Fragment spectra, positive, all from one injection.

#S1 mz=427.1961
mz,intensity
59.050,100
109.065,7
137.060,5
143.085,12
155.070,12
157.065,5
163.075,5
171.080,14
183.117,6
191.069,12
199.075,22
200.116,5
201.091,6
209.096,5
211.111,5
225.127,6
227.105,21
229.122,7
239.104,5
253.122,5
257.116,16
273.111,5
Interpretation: By mass alone: 155.070 C8H11O3+, 109.065 C7H9O+, 59.050 C3H7O+. Formula: undetermined. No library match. Observed at 175 s.

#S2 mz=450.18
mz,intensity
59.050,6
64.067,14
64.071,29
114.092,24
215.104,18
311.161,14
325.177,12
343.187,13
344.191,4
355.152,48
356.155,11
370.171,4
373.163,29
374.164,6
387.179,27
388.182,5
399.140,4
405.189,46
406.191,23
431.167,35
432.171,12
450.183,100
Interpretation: Tentative composition C21H30NaO9+. What was isolated is the M+1 isotope of that ion. Observed at 176 s.

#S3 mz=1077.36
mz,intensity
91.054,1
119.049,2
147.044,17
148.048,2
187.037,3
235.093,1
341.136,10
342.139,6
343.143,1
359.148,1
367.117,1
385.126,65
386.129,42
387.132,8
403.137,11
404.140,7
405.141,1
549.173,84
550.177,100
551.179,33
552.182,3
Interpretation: Tentative composition C56H60NaO20+. What was isolated is the M+2 isotope of that ion. Observed at 219 s.

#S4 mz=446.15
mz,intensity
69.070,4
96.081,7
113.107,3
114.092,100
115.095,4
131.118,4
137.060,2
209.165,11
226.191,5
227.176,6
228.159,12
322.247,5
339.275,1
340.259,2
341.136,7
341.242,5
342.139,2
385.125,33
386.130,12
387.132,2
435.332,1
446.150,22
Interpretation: By mass alone: 114.092 C6H12NO+, 96.081 C6H10N+. Formula: undetermined. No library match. Observed at 167 s.

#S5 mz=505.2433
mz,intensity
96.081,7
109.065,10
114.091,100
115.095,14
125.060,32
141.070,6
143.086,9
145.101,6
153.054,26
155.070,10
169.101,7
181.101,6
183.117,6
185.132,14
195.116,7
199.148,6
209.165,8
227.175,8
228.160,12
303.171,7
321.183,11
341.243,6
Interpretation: By mass alone: 169.101 C13H13+, 155.070 C8H11O3+, 153.054 C8H9O3+, 145.101 C11H13+, 143.086 C11H11+, 125.060 C7H9O2+, 114.091 C6H12NO+, 109.065 C7H9O+, 96.081 C6H10N+. Formula: undetermined. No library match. Observed at 169 s.

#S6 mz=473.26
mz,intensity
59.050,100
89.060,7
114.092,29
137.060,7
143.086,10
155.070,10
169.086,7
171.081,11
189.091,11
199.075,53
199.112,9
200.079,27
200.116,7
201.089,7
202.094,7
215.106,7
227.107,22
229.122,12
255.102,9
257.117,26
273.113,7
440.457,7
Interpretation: By mass alone: 169.086 C9H13O3+, 143.086 C11H11+, 137.060 C8H9O2+, 114.092 C6H12NO+, 89.060 C4H9O2+. Formula: undetermined. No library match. Observed at 177 s.

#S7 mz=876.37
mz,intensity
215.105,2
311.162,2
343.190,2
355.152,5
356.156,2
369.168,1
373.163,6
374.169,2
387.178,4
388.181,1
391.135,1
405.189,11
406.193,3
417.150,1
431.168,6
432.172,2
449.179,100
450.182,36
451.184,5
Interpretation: Tentative composition C42H60NaO18+. What was isolated is the M+1 isotope of that ion. Observed at 177 s.

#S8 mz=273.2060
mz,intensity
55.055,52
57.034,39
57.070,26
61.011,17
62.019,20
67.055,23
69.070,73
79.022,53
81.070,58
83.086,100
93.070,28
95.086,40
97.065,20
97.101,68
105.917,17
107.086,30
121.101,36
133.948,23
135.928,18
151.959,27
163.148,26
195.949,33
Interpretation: By mass alone: 97.101 C7H13+, 97.065 C6H9O+, 95.086 C7H11+, 83.086 C6H11+, 81.070 C6H9+, 69.070 C5H9+, 67.055 C5H7+, 57.070 C4H9+. Formula: undetermined. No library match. Observed at 211 s.

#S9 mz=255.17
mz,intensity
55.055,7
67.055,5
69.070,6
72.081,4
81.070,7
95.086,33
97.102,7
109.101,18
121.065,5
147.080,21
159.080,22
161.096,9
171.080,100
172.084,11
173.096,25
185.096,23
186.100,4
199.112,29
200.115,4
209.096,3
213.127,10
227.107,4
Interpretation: By mass alone: 161.096 C11H13O+, 147.080 C10H11O+, 109.101 C8H13+, 97.102 C7H13+, 95.086 C7H11+, 81.070 C6H9+, 69.070 C5H9+. Formula: undetermined. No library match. Observed at 178 s.

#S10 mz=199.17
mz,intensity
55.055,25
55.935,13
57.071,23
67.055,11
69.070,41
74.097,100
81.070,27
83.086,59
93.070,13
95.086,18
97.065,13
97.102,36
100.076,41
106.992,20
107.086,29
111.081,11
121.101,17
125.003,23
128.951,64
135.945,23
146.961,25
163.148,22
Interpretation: By mass alone: 111.081 C7H11O+, 97.102 C7H13+, 97.065 C6H9O+, 95.086 C7H11+, 83.086 C6H11+, 81.070 C6H9+, 69.070 C5H9+. Formula: undetermined. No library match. Observed at 230 s.

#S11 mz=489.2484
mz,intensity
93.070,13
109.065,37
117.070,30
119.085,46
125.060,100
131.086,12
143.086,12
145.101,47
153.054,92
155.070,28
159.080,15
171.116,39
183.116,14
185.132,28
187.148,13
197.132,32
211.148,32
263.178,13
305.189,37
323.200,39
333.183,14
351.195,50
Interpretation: By mass alone: 159.080 C11H11O+, 155.070 C8H11O3+, 153.054 C8H9O3+, 145.101 C11H13+, 143.086 C11H11+, 131.086 C10H11+, 125.060 C7H9O2+, 119.085 C9H11+, 117.070 C9H9+, 109.065 C7H9O+, 93.070 C7H9+. Formula: undetermined. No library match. Observed at 228 s.

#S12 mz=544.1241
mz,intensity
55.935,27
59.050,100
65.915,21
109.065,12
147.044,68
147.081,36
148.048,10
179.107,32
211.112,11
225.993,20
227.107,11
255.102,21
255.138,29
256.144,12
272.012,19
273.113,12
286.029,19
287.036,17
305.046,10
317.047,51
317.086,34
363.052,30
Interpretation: By mass alone: 109.065 C7H9O+. Formula: undetermined. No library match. Observed at 177 s.

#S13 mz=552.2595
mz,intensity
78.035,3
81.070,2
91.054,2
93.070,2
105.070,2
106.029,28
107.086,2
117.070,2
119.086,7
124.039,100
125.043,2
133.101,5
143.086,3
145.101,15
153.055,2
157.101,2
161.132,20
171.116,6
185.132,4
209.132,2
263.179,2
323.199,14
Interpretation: By mass alone: 145.101 C11H13+, 124.039 C6H6NO2+, 119.086 C9H11+. Formula: undetermined. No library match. Observed at 227 s.

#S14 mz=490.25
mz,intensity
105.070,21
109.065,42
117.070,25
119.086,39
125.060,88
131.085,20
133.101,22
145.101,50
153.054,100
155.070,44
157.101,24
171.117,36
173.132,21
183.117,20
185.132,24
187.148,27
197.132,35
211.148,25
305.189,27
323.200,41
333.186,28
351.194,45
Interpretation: Tentative composition C27H37O8+. What was isolated is the M+1 isotope of that ion. Observed at 229 s.

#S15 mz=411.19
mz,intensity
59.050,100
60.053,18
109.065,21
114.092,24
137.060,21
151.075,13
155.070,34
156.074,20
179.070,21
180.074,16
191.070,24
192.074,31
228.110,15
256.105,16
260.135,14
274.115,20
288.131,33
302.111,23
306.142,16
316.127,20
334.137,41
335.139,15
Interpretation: By mass alone: 155.070 C8H11O3+, 114.092 C6H12NO+, 109.065 C7H9O+. Formula: undetermined. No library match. Observed at 177 s.

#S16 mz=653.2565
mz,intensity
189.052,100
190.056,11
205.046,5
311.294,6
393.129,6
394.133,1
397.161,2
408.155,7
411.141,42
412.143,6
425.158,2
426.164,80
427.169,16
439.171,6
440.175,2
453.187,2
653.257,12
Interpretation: Formula: undetermined. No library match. Observed at 207 s.

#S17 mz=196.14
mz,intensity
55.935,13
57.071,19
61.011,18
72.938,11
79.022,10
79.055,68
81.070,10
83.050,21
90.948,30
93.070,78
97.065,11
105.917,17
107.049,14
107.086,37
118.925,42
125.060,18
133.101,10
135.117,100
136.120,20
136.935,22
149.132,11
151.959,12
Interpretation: Formula: undetermined. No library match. Observed at 186 s.

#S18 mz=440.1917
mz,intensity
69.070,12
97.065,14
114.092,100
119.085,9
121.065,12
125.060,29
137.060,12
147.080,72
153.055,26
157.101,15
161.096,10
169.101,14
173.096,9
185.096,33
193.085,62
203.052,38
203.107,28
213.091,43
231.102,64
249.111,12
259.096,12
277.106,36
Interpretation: By mass alone: 169.101 C13H13+, 157.101 C12H13+, 153.055 C8H9O3+, 147.080 C10H11O+, 125.060 C7H9O2+, 121.065 C8H9O+, 119.085 C9H11+, 114.092 C6H12NO+, 97.065 C6H9O+, 69.070 C5H9+. Formula: undetermined. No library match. Observed at 167 s.

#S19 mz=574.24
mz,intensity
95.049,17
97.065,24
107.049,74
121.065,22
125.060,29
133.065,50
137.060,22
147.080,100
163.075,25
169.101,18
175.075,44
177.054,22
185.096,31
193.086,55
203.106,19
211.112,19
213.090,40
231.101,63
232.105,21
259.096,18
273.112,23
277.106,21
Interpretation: By mass alone: 147.080 C10H11O+, 133.065 C9H9O+, 125.060 C7H9O2+, 121.065 C8H9O+, 107.049 C7H7O+, 97.065 C6H9O+, 95.049 C6H7O+. Formula: undetermined. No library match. Observed at 191 s.

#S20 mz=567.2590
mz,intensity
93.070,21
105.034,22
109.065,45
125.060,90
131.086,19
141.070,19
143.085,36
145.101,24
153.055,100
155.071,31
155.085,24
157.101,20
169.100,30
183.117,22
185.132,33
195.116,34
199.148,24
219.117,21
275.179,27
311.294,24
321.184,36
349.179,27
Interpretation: By mass alone: 157.101 C12H13+, 155.085 C12H11+, 155.071 C8H11O3+, 153.055 C8H9O3+, 145.101 C11H13+, 141.070 C11H9+, 131.086 C10H11+, 125.060 C7H9O2+, 109.065 C7H9O+, 93.070 C7H9+. Formula: undetermined. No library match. Observed at 240 s.

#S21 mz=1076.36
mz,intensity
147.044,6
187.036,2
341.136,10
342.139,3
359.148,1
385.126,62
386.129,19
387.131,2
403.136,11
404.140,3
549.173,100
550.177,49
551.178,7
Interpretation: Ion formula C56H60NaO20+; adduct and structure open. What was isolated is the M+1 isotope of that ion. Observed at 218 s.

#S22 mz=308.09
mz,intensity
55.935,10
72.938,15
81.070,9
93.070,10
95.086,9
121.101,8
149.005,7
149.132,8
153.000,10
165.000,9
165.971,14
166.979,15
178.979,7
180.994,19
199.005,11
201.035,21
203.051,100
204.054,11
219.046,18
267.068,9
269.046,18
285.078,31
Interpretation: By mass alone: 95.086 C7H11+, 93.070 C7H9+, 81.070 C6H9+. Formula: undetermined. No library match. Observed at 186 s.

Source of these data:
Organism: Euphorbiaceae
MS platform: Q-Exactive Plus
Preparation in this study: Crude EtOAc extracts of plant material; LC-MS/MS on Q-Exactive Plus, data-dependent MS2, positive ionisation.
Setting: New Caledonia
Method: Q-Exactive Plus, ddMS2, positive mode
Material: plant crude extract
Extract: ethyl acetate
Project: New Caledonian Euphorbiaceae part2
